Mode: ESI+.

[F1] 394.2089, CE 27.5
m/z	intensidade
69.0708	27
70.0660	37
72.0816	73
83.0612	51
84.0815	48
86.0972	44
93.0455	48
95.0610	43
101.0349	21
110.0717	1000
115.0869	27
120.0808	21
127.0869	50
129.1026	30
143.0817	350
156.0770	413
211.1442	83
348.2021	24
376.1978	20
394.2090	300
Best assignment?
Small ions: 156.0770 C6H10N3O2+, 143.0817 C6H11N2O2+, 110.0717 C5H8N3+. Possible markers: 110.0717 (histidine immonium). Tentative formulas, best first: C18H28N5O5+, score 0.42.

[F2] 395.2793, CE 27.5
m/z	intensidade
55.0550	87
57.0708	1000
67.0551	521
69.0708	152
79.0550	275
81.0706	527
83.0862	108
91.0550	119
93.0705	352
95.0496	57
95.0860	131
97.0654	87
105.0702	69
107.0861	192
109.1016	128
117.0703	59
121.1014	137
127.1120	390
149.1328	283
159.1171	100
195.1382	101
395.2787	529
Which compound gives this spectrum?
Ion formula probably C23H39O5+.
Fragment ions: 55.0550: C4H7+; 57.0708: C4H9+; 67.0551: C5H7+; 69.0708: C5H9+; 79.0550: C6H7+; 81.0706: C6H9+; 83.0862: C6H11+; 91.0550: C7H7+; 93.0705: C7H9+; 95.0496: C6H7O+; 95.0860: C7H11+; 97.0654: C6H9O+; 105.0702: C8H9+; 107.0861: C8H11+; 109.1016: C8H13+; 117.0703: C9H9+; 121.1014: C9H13+; 127.1120: C8H15O+; 149.1328: C11H17+; 159.1171: C12H15+; 195.1382: C12H19O2+; 395.2787: precursor

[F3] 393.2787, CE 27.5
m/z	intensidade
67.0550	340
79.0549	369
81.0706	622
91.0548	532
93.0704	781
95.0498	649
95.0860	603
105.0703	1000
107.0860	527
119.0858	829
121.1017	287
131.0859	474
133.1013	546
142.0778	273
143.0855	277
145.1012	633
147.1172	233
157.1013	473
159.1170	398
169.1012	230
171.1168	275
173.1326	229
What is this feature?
C27H37O2+; most likely C27H36O2 as [M+H]+. No structure assigned. Likely class: Prenol lipids. (p = 0.74).
Chance of each structure for C27H36O2 [M+H]+: 3-hydroxy-10'-apo-alpha-carotenal, CC(C=CC=O)=CC=CC=C(C)C=CC=C(C)C=CC1C(C)=CC(O)CC1(C)C 37%; something else 63%
Fragment ions: 67.0550: C5H7+; 79.0549: C6H7+; 81.0706: C6H9+; 91.0548: C7H7+; 93.0704: C7H9+; 95.0498: C6H7O+; 95.0860: C7H11+; 105.0703: C8H9+; 107.0860: C8H11+; 119.0858: C9H11+; 121.1017: C9H13+; 131.0859: C10H11+; 133.1013: C10H13+; 142.0778: C11H10+•; 143.0855: C11H11+; 145.1012: C11H13+; 147.1172: C11H15+; 157.1013: C12H13+; 159.1170: C12H15+; 169.1012: C13H13+; 171.1168: C13H15+; 173.1326: C13H17+

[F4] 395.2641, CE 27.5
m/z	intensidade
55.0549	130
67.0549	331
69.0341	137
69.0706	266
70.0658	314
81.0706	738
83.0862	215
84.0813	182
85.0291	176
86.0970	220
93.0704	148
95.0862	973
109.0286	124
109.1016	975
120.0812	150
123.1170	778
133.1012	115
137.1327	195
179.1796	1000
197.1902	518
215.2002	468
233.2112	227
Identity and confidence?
Precursor loses C6H10O5 to 233.2112, C6H12O6 to 215.2002. Small ions: 137.1327 C10H17+, 133.1012 C10H13+, 123.1170 C9H15+, 120.0812 C8H10N+, 109.1016 C8H13+, 109.0286 C6H5O2+, 93.0704 C7H9+, 86.0970 C5H12N+, 84.0813 C5H10N+. Possible markers: 120.0812 (phenylalanine immonium), 86.0970 (leucine or isoleucine immonium), 84.0813 (lysine or pipecolate immonium).

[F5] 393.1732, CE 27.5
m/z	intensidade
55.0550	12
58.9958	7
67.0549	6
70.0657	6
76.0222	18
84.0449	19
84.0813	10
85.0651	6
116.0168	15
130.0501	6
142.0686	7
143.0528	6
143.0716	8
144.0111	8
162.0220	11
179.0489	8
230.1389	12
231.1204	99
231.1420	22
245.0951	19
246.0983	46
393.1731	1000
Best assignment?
Precursor loses C6H10O5 to 231.1204. Small ions: 130.0501 C5H8NO3+, 85.0651 C5H9O+, 84.0813 C5H10N+, 84.0449 C4H6NO+, 70.0657 C4H8N+. Possible markers: 84.0449 (glutamate or glutamine fragment).

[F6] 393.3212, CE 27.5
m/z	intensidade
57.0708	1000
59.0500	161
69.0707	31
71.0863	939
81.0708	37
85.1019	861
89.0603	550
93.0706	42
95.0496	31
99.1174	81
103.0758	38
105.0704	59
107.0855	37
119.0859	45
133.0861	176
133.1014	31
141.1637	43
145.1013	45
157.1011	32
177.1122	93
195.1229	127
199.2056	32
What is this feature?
[M+H]+ of C21H44O6; a weak lead is 2-[2-[2-[2-(2-undecoxyethoxy)ethoxy]ethoxy]ethoxy]ethanol, CCCCCCCCCCCOCCOCCOCCOCCOCCO or something close to it. Likely class: Organooxygen compounds. (p = 0.67).
Chance of each structure for C21H44O6 [M+H]+: 2-[2-[2-[2-(2-undecoxyethoxy)ethoxy]ethoxy]ethoxy]ethanol, CCCCCCCCCCCOCCOCCOCCOCCOCCO 67%; something else 33%
Fragment ions: 57.0708: C4H9+; 59.0500: C3H7O+; 71.0863: C5H11+; 85.1019: C6H13+; 93.0706: C7H9+; 99.1174: C7H15+; 105.0704: C8H9+; 119.0859: C9H11+; 141.1637: C10H21+; 145.1013: C11H13+; 195.1229: C8H19O5+

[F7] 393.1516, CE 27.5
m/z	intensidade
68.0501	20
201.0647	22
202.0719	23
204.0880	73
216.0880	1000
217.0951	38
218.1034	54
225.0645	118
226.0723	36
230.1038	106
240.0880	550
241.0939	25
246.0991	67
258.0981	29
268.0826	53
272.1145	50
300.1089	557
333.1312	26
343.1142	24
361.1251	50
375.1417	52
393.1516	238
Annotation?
[M+H]+ of C16H20N6O6; best candidate, uncertain: COC(=O)NC(C(=O)OC)C(O)Cc1c(C)nc2n(C)c3nc[nH]c3c(=O)n12. Likely class: Carboxylic acids and derivatives. (p = 0.66).
Chance of each structure for C16H20N6O6 [M+H]+: COC(=O)NC(C(=O)OC)C(O)Cc1c(C)nc2n(C)c3nc[nH]c3c(=O)n12 66%; COC(=O)NC(CC(O)c1c(C)nc2n(C)c3nc[nH]c3c(=O)n12)C(=O)OC (in silico) 3%; something else 31%
Fragment ions: 216.0880: C10H10N5O+; 225.0645: C11H7N5O+•; 230.1038: C11H12N5O+; 246.0991: C11H12N5O2+; 272.1145: C13H14N5O2+; 300.1089: C14H14N5O3+; 361.1251: C15H17N6O5+; 375.1417: C16H19N6O5+; 393.1516: precursor

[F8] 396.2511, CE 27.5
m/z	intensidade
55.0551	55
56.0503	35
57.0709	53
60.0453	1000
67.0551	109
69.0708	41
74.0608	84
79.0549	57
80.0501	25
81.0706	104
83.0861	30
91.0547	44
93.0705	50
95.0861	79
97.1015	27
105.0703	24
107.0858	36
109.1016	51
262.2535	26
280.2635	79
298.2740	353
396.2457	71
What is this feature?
Tentatively the lipid SPBP 18:1;O3 (C18H38NO6P, [M+H]+). (p = 0.52).
Fragment ions: 55.0551: C4H7+; 57.0709: C4H9+; 60.0453: C2H6NO+; 67.0551: C5H7+; 69.0708: C5H9+; 74.0608: C3H8NO+; 79.0549: C6H7+; 81.0706: C6H9+; 91.0547: C7H7+; 93.0705: C7H9+; 95.0861: C7H11+; 109.1016: C8H13+; 298.2740: C18H36NO2+

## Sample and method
Organism listed for the study: Tamarindus indica
Mass spectrometer: Q Exactive
Dataset: Reference metabolome of Tamarindus indica, several tissues, redundant spectra removed
